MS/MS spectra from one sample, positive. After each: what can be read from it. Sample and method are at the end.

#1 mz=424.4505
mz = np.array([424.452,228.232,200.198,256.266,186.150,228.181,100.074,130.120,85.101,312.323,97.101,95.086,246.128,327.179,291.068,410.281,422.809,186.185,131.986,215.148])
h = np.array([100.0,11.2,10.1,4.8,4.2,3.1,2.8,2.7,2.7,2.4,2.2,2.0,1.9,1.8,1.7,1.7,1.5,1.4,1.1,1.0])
Tentatively N-hexadecyldodecanamide, CCCCCCCCCCCCCCCCNC(=O)CCCCCCCCCCC or a related isomer (C28H57NO, [M+H]+). Eluted at 562 s.
Peaks:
- m/z 85.101 C6H13+
- m/z 95.086 C7H11+
- m/z 97.101 C7H13+
- m/z 100.074 C5H10NO+
- m/z 186.185 C11H24NO+
- m/z 200.198 C12H26NO+
- m/z 228.232 C14H30NO+ (loss of C14H28)
- m/z 312.323 C20H42NO+ (loss of C8H16)
- m/z 424.452 C28H58NO+ precursor
Structure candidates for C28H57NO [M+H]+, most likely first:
- N-tetradecyltetradecanamide, CCCCCCCCCCCCCCNC(=O)CCCCCCCCCCCCC: 30%
- N-dodecylhexadecanamide, CCCCCCCCCCCCCCCC(=O)NCCCCCCCCCCCC: 26%
- N-hexadecyldodecanamide, CCCCCCCCCCCCCCCCNC(=O)CCCCCCCCCCC: 8%
- something else: 36%

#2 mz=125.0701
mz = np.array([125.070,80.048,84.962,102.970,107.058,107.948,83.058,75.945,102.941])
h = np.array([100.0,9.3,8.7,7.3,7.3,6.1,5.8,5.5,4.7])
Best ion formula, uncertain: C6H9N2O+. This scan alone may not settle the call. Eluted at 684 s.

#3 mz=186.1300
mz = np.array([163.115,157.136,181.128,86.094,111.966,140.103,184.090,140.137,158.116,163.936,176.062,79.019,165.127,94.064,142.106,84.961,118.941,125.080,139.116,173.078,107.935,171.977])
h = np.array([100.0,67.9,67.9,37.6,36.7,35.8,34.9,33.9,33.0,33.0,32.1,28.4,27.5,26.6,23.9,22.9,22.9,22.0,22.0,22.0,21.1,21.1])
By mass alone: 142.106 C5H12N5+, 86.094 C5H12N+. Formula: undetermined. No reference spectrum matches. Eluted at 685 s.

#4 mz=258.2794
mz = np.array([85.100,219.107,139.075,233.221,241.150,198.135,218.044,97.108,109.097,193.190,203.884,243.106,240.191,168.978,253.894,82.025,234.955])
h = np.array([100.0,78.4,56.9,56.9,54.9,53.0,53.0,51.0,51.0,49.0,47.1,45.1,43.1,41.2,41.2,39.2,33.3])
Best ion formula, uncertain: C16H36NO+. This scan alone may not settle the call. Eluted at 697 s.

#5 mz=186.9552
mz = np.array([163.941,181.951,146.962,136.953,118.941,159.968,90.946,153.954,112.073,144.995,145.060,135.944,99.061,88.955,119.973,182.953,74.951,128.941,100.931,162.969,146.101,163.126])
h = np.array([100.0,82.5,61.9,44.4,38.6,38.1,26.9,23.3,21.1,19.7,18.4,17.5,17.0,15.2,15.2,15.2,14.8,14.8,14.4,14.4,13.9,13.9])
Best ion formula, uncertain: C4H5Cl2O4+. This scan alone may not settle the call. Some main peaks are unassigned, so the spectrum may be mixed. Eluted at 652 s.

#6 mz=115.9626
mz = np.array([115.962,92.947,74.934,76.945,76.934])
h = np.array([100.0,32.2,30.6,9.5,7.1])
Reads as inorganic or metal-containing ion. Eluted at 721 s.

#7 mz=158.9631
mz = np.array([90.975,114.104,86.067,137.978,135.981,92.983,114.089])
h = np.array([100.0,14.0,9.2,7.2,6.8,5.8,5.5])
Probably not a sample metabolite as such: salt cluster ion, C2H2O4Na3+. This scan alone may not settle the call. Eluted at 596 s.

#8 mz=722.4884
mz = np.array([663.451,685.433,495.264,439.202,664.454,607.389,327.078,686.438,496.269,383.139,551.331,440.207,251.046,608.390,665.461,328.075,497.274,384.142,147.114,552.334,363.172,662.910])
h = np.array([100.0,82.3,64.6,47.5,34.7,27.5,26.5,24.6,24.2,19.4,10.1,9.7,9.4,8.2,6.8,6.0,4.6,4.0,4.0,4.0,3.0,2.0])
Best ion formula, uncertain: C44H69NO5P+. Eluted at 572 s.
Peaks:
- m/z 147.114 C11H15+
- m/z 439.202 C26H32O4P+
- m/z 495.264 C30H40O4P+
- m/z 607.389 C38H56O4P+ (loss of C6H13NO)
- m/z 663.451 C42H64O4P+ (loss of C2H5NO)
- m/z 665.461 C42H66O4P+ (loss of C2H3NO)

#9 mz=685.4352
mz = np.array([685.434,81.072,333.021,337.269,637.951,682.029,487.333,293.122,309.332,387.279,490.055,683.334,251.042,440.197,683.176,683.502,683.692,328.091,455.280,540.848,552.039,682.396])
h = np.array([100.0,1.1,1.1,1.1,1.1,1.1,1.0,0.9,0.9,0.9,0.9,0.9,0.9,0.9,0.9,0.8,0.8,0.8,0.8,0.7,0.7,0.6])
The ion is C42H63NaO4P+. This ion alone may not settle the call. Eluted at 571 s.

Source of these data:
Source: Escherichia coli
Mass spectrometer: maXis 4G
Study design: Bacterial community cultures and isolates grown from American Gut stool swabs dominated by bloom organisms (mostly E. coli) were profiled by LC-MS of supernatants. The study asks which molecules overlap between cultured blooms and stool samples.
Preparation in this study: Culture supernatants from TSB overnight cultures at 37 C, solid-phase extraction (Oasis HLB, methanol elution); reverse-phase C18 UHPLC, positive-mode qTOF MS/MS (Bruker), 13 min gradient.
Medium: tryptic soy broth
Extract: solid-phase extraction, methanol eluate
Material: culture supernatant
Data set: AMG Bloom Attack
